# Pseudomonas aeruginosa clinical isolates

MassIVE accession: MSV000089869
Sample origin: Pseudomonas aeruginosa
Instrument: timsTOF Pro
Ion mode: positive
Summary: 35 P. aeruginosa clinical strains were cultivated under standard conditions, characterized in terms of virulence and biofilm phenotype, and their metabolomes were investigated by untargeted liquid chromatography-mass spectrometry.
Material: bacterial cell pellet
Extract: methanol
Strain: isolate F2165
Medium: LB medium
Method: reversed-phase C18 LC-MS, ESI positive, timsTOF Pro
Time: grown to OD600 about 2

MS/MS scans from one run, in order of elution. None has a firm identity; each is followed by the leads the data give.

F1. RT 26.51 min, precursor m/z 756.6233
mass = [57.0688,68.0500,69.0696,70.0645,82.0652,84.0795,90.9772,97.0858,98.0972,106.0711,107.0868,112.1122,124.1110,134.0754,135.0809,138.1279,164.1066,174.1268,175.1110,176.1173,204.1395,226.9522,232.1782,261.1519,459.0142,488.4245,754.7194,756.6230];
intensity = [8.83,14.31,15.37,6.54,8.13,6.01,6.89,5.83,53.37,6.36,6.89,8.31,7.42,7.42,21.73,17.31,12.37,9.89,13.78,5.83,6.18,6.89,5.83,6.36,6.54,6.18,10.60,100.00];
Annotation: Fragments with one fitting formula: 138.1279 C9H16N+, 135.0809 C9H11O+, 112.1122 C7H14N+, 98.0972 C6H12N+, 82.0652 C5H8N+, 70.0645 C4H8N+, 69.0696 C5H9+, 68.0500 C4H6N+. Formula: undetermined. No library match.

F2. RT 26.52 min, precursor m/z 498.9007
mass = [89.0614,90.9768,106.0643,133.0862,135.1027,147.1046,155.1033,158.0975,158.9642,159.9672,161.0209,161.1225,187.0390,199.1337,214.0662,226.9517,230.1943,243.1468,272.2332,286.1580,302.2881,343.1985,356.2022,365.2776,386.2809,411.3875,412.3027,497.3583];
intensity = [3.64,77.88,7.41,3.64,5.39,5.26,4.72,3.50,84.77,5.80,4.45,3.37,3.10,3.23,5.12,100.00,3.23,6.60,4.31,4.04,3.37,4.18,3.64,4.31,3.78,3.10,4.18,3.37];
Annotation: Probably not a sample metabolite as such: salt cluster ion, C7H3O10F6Na6+. Confidence 0.96.

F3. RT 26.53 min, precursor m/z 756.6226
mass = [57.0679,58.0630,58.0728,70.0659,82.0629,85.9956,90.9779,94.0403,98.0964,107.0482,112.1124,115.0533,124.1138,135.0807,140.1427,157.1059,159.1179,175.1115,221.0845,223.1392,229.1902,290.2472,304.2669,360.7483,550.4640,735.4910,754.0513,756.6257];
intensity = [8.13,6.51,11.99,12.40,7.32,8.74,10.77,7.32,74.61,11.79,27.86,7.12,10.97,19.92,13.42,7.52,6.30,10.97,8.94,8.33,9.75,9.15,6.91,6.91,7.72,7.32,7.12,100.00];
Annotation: Fragments with one fitting formula: 135.0807 C9H11O+, 112.1124 C7H14N+, 98.0964 C6H12N+, 94.0403 C4H4N3+, 70.0659 C4H8N+. Formula: undetermined. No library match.

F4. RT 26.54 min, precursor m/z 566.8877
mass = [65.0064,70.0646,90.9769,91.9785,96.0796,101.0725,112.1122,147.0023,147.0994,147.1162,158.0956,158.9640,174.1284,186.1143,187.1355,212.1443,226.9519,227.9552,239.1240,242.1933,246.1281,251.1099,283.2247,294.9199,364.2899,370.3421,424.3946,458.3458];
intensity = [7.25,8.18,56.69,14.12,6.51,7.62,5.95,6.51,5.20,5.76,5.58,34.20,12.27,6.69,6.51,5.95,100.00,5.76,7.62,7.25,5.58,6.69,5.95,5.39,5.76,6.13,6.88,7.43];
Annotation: Likely inorganic or metal-containing ion. A better scan would help confirm this. Confidence 0.78.

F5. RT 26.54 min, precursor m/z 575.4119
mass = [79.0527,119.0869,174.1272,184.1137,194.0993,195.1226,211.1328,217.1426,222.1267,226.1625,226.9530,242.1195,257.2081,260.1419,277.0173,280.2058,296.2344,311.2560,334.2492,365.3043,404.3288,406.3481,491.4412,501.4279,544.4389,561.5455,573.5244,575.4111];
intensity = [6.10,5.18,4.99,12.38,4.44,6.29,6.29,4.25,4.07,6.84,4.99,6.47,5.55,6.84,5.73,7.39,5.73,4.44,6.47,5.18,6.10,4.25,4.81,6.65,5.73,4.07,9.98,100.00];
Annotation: Fragments with one fitting formula: 174.1272 C12H16N+. Formula: undetermined. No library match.

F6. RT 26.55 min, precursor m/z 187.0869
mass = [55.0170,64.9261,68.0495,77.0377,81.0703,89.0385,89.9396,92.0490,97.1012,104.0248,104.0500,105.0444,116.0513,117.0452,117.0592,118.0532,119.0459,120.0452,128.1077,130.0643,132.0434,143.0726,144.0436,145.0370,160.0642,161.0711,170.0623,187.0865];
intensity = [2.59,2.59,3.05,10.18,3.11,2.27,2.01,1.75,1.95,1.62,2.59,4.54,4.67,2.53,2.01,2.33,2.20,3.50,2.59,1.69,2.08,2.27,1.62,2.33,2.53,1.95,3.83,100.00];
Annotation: C11H11N2O+; most likely C11H10N2O as [M+H]+. No structure assigned. Confidence 0.73.
Candidates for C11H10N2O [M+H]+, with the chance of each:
25% Deoxyvasicinone, O=c1c2ccccc2nc2n1CCC2
3% 2,4a,5,9b-tetrahydropyrido[4,3-b]indol-1-one, O=C1NC=CC2Nc3ccccc3C12
72% none of these
Annotated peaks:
187.0865 C11H11N2O+ (precursor)
161.0711 C9H9N2O+
160.0642 C9H8N2O+•
144.0436 C9H6NO+
143.0726 C10H9N+•
120.0452 C7H6NO+
118.0532 C7H6N2+•
117.0452 C7H5N2+
105.0444 C6H5N2+
104.0500 C7H6N+
92.0490 C6H6N+
89.0385 C7H5+
77.0377 C6H5+
68.0495 C4H6N+
55.0170 C3H3O+

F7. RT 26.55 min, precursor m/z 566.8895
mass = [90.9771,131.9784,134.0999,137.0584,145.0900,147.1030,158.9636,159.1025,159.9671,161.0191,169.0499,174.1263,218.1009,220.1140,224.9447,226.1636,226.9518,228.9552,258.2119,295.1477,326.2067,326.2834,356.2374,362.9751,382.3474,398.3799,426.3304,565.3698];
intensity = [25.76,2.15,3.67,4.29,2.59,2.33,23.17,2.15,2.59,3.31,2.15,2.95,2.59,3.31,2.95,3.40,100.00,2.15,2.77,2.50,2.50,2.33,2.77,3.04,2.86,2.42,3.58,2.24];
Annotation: Likely inorganic or metal-containing ion. Confidence 0.80.

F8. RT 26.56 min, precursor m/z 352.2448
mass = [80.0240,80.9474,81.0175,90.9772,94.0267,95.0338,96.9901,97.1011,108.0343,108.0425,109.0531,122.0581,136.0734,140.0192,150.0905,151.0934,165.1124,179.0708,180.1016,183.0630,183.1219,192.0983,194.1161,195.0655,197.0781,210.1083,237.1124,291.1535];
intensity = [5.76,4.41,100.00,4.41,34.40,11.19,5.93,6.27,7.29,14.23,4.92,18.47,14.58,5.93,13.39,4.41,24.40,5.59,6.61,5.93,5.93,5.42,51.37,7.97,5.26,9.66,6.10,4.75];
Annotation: C18H35NNaO4+; most likely C18H35NO4 as [M+Na]+. No structure assigned. Confidence 0.74.
Candidates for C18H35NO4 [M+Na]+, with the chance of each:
19% CCCCCCCCC1OOC(CCCCCCCC(N)=O)O1 (in silico)
81% none of these
Annotated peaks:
197.0781 C8H14NaO4+
194.1161 C9H17NNaO2+
183.0630 C7H12NaO4+
180.1016 C10H14NO2+
165.1124 C7H17O4+
136.0734 C6H11NNaO+
122.0581 C5H9NNaO+
108.0425 C4H7NNaO+
97.1011 C7H13+
96.9901 C2H2NaO3+
95.0338 C2H7O4+
94.0267 C3H5NNaO+
81.0175 CH5O4+

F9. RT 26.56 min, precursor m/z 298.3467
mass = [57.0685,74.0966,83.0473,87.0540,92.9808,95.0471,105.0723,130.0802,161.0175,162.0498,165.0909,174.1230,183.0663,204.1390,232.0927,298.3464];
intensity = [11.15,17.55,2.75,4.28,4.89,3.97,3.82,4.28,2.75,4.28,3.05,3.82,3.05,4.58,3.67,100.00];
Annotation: The ion is C20H44N+.

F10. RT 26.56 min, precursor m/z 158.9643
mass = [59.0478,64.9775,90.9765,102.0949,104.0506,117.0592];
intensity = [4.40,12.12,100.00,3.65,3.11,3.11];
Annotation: Likely inorganic or metal-containing ion. Confidence 0.80.

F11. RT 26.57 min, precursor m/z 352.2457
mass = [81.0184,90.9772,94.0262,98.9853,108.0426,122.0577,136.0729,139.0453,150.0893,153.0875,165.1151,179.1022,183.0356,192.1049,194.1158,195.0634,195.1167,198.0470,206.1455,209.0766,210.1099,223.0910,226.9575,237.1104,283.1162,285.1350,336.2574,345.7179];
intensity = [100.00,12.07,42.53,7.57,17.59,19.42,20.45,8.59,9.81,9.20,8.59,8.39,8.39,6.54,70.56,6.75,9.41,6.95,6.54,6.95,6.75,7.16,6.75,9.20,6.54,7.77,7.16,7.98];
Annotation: C18H35NNaO4+; most likely C18H35NO4 as [M+Na]+. No structure assigned. Confidence 0.73.
Candidates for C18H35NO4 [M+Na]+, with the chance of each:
19% CCCCCCCCC1OOC(CCCCCCCC(N)=O)O1 (in silico)
81% none of these
Annotated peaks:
237.1104 C11H18NaO4+
210.1099 C9H17NNaO3+
195.0634 C8H12NaO4+
194.1158 C9H17NNaO2+
150.0893 C7H13NNaO+
136.0729 C6H11NNaO+
122.0577 C5H9NNaO+
108.0426 C4H7NNaO+
94.0262 C3H5NNaO+
81.0184 CH5O4+

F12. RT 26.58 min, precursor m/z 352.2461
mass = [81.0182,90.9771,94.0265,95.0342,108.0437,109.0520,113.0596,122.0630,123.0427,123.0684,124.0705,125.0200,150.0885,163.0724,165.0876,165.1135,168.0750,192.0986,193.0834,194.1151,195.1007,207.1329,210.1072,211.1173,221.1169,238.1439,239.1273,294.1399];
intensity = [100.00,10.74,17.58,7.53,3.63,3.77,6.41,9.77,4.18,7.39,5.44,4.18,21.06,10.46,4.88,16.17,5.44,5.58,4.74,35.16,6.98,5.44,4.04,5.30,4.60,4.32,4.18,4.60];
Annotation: C18H35NNaO4+; most likely C18H35NO4 as [M+Na]+. No structure assigned. Confidence 0.74.
Candidates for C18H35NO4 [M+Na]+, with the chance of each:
19% CCCCCCCCC1OOC(CCCCCCCC(N)=O)O1 (in silico)
81% none of these
Annotated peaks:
194.1151 C9H17NNaO2+
193.0834 C9H14NaO3+
163.0724 C8H12NaO2+
150.0885 C7H13NNaO+
123.0427 C5H8NaO2+
113.0596 C6H9O2+
95.0342 C2H7O4+
94.0265 C3H5NNaO+
81.0182 CH5O4+

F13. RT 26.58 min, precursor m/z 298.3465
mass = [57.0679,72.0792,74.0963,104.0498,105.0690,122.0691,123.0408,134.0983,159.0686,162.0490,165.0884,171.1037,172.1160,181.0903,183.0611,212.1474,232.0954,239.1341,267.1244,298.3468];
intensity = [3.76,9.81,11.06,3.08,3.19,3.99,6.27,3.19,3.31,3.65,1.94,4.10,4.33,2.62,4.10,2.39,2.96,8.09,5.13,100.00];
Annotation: The ion is C20H44N+.

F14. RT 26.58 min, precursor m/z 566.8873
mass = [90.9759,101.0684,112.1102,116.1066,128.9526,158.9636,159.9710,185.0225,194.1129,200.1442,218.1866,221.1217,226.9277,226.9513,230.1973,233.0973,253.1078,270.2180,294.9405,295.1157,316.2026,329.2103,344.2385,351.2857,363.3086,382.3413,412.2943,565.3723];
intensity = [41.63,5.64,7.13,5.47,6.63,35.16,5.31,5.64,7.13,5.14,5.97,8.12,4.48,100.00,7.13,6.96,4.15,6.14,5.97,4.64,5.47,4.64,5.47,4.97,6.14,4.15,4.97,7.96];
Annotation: Likely inorganic or metal-containing ion. A better scan would help confirm this. Confidence 0.78.

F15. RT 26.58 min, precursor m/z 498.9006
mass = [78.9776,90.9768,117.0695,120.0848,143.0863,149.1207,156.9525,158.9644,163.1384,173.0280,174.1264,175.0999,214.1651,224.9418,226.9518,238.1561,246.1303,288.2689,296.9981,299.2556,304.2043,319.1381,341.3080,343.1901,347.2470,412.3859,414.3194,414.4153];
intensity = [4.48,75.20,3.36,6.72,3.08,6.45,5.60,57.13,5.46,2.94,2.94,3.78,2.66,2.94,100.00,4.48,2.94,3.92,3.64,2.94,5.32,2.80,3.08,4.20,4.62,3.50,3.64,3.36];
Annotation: Probably not a sample metabolite as such: salt cluster ion, C7H3O10F6Na6+. Confidence 0.96.

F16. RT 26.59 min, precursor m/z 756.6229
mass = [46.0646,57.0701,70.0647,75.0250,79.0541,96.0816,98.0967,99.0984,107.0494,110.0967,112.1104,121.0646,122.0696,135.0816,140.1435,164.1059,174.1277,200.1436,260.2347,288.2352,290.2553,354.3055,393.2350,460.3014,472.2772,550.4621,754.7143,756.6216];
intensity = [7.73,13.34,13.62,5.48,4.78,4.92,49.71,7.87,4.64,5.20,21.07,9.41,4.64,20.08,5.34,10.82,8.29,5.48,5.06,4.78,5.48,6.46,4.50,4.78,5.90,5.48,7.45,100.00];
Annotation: Fragments with one fitting formula: 174.1277 C12H16N+, 140.1435 C9H18N+, 110.0967 C7H12N+, 107.0494 C7H7O+, 98.0967 C6H12N+, 96.0816 C6H10N+, 79.0541 C6H7+, 70.0647 C4H8N+, 57.0701 C4H9+, 46.0646 C2H8N+. Formula: undetermined. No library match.

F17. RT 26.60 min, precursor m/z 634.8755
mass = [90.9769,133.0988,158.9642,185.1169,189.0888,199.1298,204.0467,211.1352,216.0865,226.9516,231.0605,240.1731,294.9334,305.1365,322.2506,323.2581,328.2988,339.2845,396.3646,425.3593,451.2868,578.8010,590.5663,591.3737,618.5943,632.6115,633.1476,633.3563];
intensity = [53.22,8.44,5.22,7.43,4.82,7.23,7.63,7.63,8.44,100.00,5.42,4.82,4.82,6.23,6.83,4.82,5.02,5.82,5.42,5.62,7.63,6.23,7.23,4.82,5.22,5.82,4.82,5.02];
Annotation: Likely inorganic or metal-containing ion. A better scan would help confirm this. Confidence 0.78.

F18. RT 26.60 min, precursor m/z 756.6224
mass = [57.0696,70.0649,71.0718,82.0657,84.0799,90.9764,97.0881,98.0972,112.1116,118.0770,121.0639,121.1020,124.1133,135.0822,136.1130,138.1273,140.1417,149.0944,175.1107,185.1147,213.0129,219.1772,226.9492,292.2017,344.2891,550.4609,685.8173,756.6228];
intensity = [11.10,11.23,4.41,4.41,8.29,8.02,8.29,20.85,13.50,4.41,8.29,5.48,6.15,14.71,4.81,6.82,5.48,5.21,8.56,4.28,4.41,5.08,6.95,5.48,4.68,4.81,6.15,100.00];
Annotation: Fragments with one fitting formula: 138.1273 C9H16N+, 121.1020 C9H13+, 112.1116 C7H14N+, 98.0972 C6H12N+, 82.0657 C5H8N+, 70.0649 C4H8N+, 57.0696 C4H9+. Formula: undetermined. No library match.

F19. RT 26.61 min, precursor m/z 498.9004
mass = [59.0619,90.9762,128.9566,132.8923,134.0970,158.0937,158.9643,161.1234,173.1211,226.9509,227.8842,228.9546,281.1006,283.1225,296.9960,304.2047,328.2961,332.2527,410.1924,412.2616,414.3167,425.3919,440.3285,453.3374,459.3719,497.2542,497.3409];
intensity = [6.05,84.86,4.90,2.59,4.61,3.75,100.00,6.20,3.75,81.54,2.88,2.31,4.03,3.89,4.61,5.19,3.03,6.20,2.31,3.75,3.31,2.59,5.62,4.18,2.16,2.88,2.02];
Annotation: Probably not a sample metabolite as such: salt cluster ion, C7H3O10F6Na6+. Confidence 0.96.
